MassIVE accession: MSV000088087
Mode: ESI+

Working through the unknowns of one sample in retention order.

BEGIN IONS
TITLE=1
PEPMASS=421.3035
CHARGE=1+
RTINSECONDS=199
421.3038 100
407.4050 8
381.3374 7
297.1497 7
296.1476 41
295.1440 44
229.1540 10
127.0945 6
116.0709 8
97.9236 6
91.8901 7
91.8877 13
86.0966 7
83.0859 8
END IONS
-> Ion formula C22H42N2NaO4+; adduct and structure open. This ion alone may not settle the call.

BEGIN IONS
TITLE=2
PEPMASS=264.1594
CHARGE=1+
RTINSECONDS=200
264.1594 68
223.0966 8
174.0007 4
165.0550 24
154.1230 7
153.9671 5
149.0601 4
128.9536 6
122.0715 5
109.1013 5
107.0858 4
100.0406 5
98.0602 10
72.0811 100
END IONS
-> C15H22NO3+; most likely C15H21NO3 as [M+H]+. No structure assigned. Confidence 0.87.
Structure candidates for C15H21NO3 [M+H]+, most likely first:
0.19 5-(3,4-dihydroxyphenyl)-1-pyrrolidin-1-ylpentan-1-one, O=C(CCCCc1ccc(O)c(O)c1)N1CCCC1 (in silico)
0.81 none of these
Fragment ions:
264.1594 = C15H22NO3+ (precursor)
165.0550 = C9H9O3+ (C6H13N lost)
154.1230 = C9H16NO+ (C6H6O2 lost)
149.0601 = C9H9O2+ (C6H13NO lost)
109.1013 = C8H13+ (C7H9NO3 lost)
107.0858 = C8H11+ (C7H11NO3 lost)
98.0602 = C5H8NO+ (C10H14O2 lost)
72.0811 = C4H10N+ (C11H12O3 lost)

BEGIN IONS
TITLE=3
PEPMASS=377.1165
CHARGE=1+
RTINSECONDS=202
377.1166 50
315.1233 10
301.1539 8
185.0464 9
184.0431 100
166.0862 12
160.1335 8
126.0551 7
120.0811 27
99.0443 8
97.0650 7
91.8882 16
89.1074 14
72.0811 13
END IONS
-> Formula candidates: C18H21N2O5S+ (score 0.63, explains 78%). Top candidate: [M+H]+ of C18H20N2O5S. Assuming C18H21N2O5S+: fragments: 315.1233 C18H19O5+, 184.0431 C8H10NO2S+, 166.0862 C9H12NO2+, 126.0551 C6H8NO2+, 120.0811 C8H10N+, 99.0443 C5H7O2+, 97.0650 C6H9O+, 89.1074 C4H13N2+, 72.0811 C4H10N+.

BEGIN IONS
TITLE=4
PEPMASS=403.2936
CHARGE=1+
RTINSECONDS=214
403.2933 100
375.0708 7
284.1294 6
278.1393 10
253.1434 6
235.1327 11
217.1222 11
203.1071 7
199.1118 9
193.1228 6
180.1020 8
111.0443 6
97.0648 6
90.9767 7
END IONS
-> C22H40N2NaO3+; most likely C22H40N2O3 as [M+Na]+. No structure assigned. This ion alone may not settle the call. Confidence 0.76.
Fragment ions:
403.2933 = C22H40N2NaO3+ (precursor)
235.1327 = C14H19O3+ (C8H21N2Na lost)
217.1222 = C14H17O2+ (C8H23N2NaO lost)
203.1071 = C13H15O2+
199.1118 = C14H15O+
193.1228 = C12H17O2+
180.1020 = C10H14NO2+
111.0443 = C6H7O2+
97.0648 = C6H9O+

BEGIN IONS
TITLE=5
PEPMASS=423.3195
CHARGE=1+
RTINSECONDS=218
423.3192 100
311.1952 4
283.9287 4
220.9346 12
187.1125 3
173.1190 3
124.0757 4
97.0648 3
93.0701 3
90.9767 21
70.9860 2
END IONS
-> Ion formula C22H44N2NaO4+; adduct and structure open. This ion alone may not settle the call.

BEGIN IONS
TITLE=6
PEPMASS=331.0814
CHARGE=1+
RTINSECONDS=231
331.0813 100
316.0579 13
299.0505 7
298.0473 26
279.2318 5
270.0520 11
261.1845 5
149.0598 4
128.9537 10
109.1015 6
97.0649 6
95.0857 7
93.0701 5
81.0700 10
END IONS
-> Ion formula C17H15O7+; adduct and structure open.

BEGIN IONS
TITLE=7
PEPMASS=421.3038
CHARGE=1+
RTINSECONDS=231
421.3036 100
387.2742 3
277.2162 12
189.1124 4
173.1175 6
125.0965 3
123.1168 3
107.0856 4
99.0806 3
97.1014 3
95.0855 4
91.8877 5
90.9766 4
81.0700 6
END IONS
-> By mass alone: 173.1175 C9H17O3+, 125.0965 C8H13O+, 123.1168 C9H15+, 107.0856 C8H11+, 99.0806 C6H11O+, 97.1014 C7H13+, 95.0855 C7H11+, 81.0700 C6H9+.

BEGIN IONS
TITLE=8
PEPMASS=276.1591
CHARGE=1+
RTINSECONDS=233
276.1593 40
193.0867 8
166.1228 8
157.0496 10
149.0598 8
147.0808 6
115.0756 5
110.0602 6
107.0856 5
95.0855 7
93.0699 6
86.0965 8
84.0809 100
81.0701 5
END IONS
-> C16H22NO3+; most likely C16H21NO3 as [M+H]+. No structure assigned. Confidence 0.77.
Structure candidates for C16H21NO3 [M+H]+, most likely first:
0.20 O=C(CCCCc1ccc(O)c(O)c1)N1C=CCCC1 (in silico)
0.80 none of these
Fragment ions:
276.1593 = C16H22NO3+ (precursor)
193.0867 = C11H13O3+ (C5H9N lost)
166.1228 = C10H16NO+ (C6H6O2 lost)
149.0598 = C9H9O2+ (C7H13NO lost)
147.0808 = C10H11O+ (C6H11NO2 lost)
115.0756 = C6H11O2+ (C10H11NO lost)
110.0602 = C6H8NO+ (C10H14O2 lost)
107.0856 = C8H11+ (C8H11NO3 lost)
95.0855 = C7H11+ (C9H11NO3 lost)
93.0699 = C7H9+ (C9H13NO3 lost)
86.0965 = C5H12N+ (C11H10O3 lost)
84.0809 = C5H10N+ (C11H12O3 lost)
81.0701 = C6H9+ (C10H13NO3 lost)

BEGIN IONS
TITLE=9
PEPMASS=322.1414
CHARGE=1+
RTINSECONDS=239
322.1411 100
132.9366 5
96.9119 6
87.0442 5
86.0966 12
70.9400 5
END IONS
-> Ion formula probably C18H21NNaO3+. Confidence 0.52.
Structure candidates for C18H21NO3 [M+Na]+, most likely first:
0.47 Codeine, COc1ccc2c3c1OC1C(O)C=CC4C(C2)N(C)CCC341
0.53 none of these
Fragment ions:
322.1411 = C18H21NNaO3+ (precursor)
87.0442 = C4H7O2+
86.0966 = C5H12N+

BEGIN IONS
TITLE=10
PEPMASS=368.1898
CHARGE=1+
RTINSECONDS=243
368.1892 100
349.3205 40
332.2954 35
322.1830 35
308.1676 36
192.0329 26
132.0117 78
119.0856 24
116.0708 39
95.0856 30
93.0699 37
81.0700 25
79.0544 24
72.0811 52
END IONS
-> C19H30NO4S+; most likely C19H29NO4S as [M+H]+. No structure assigned. Confidence 0.84.
Fragment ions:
368.1892 = C19H30NO4S+ (precursor)
322.1830 = C18H28NO2S+ (CH2O2 lost)
308.1676 = C17H26NO2S+ (C2H4O2 lost)
192.0329 = C6H10NO4S+ (C13H20 lost)
132.0117 = C4H6NO2S+
119.0856 = C9H11+
116.0708 = C5H10NO2+
95.0856 = C7H11+
93.0699 = C7H9+
81.0700 = C6H9+
79.0544 = C6H7+
72.0811 = C4H10N+

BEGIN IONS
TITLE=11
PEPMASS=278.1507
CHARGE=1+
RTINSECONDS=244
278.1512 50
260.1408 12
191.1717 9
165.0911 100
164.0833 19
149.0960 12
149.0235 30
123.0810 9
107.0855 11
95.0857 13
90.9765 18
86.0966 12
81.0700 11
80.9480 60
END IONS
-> Losses from the precursor: H2O to 260.1408. By mass alone: 149.0960 C10H13O+, 123.0810 C8H11O+, 107.0855 C8H11+, 95.0857 C7H11+, 86.0966 C5H12N+, 81.0700 C6H9+.

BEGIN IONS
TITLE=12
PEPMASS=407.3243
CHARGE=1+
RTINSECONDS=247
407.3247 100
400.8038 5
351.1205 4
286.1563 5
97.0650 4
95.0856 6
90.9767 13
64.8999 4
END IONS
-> Ion formula C22H44N2NaO3+; adduct and structure open. This ion alone may not settle the call.

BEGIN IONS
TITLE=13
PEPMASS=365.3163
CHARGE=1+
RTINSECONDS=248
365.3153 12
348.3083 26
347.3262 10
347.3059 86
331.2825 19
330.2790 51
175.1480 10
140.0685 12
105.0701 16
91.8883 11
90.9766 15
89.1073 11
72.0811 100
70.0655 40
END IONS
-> A weak lead: FA 18:3;O amide of putrescine, C22H40N2O2, [M+H]+. Confidence 0.79.
Fragment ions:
365.3153 = C22H41N2O2+ (precursor)
347.3059 = C22H39N2O+ (H2O lost)
330.2790 = C22H36NO+ (H2O + NH3 lost)
175.1480 = C13H19+ (C9H22N2O2 lost)
105.0701 = C8H9+
89.1073 = C4H13N2+
72.0811 = C4H10N+
70.0655 = C4H8N+

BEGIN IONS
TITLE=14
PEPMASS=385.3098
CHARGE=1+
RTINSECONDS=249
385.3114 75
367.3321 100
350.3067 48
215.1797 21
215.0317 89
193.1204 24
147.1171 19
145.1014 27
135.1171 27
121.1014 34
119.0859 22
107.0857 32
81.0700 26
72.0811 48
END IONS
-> Ion formula C26H41O2+; adduct and structure open. Likely class: Steroids and steroid derivatives. Confidence 0.90.
Fragment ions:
385.3114 = C26H41O2+ (precursor)
215.1797 = C16H23+ (C10H18O2 lost)
147.1171 = C11H15+
145.1014 = C11H13+
135.1171 = C10H15+
121.1014 = C9H13+
119.0859 = C9H11+
107.0857 = C8H11+
81.0700 = C6H9+

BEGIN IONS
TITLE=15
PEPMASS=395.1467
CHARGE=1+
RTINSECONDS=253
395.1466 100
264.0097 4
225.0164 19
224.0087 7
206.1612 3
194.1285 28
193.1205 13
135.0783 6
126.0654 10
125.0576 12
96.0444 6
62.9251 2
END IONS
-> Ion formula C21H24NaO6+; adduct and structure open. Likely class: Coumarins and derivatives. Confidence 1.00.
Fragment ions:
395.1466 = C21H24NaO6+ (precursor)
225.0164 = C11H6NaO4+ (C10H18O2 lost)
193.1205 = C10H18NaO2+
135.0783 = C7H12NaO+
125.0576 = C5H10NaO2+
